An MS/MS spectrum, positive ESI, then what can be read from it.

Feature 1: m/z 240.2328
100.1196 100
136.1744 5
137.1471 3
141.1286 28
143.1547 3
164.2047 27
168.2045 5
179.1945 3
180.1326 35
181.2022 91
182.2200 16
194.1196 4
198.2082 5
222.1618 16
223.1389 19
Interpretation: Ion formula probably C15H30NO+. This scan alone may not settle the call. tR 28.9 min.

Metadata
Acquired on: LTQ Velos ETD
Sample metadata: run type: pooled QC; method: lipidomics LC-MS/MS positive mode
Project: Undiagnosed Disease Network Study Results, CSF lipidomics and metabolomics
